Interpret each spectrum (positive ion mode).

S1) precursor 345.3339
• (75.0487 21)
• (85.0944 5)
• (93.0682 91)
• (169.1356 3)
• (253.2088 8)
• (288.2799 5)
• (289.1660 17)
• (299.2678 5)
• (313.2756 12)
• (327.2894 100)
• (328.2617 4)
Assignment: Ion formula probably C21H45O3+. This scan alone may not settle the call. Much of the strong signal is not assigned to this ion. RT 28.8 min.

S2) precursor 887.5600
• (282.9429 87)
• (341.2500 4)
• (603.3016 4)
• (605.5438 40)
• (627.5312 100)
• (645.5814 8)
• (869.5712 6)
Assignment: Ion formula probably C47H84O13P+. Another ion of the same compound would help confirm this. RT 29.0 min.

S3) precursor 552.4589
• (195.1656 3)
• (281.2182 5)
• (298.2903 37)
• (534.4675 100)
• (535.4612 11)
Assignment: Ion formula probably C33H62NO5+. This scan alone may not settle the call. RT 29.1 min.

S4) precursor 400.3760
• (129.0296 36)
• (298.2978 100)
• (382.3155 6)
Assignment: Ion formula probably C24H50NO3+. This scan alone may not settle the call. Much of the strong signal is not assigned to this ion. RT 29.1 min.

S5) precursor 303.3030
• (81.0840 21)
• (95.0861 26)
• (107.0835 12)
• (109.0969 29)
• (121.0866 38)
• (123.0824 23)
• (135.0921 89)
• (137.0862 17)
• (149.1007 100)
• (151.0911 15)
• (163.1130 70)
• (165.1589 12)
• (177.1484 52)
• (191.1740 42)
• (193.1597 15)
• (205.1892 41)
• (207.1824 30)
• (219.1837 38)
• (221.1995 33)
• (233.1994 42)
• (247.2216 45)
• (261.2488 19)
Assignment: Ion formula C22H39+; adduct and structure open. This scan alone may not settle the call. Much of the strong signal is not assigned to this ion. RT 29.2 min.

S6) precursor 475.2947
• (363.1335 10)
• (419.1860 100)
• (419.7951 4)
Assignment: Ion formula C28H44O4P+; adduct and structure open. This scan alone may not settle the call. Much of the strong signal is not assigned to this ion. RT 29.2 min.

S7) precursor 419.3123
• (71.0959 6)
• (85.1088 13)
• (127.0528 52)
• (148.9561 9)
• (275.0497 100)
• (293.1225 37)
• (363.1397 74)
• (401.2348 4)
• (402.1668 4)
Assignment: Ion formula C26H43O4+; adduct and structure open. This scan alone may not settle the call. Much of the strong signal is not assigned to this ion. RT 29.2 min.

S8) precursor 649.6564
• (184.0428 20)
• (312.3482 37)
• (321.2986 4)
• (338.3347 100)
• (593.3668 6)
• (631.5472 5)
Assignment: Ion formula probably C42H85N2O2+. This scan alone may not settle the call. Much of the strong signal is not assigned to this ion. RT 29.6 min.

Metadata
Sample origin: Homo sapiens
Mass spectrometer: LTQ Orbitrap Velos
Preparation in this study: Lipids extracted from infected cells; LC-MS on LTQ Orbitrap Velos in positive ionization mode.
Treatment: mock infection
Material: cells
Dose: MOI 5
Method: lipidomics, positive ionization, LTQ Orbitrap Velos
Strain: 2B4
Time: 48 h post-infection
Data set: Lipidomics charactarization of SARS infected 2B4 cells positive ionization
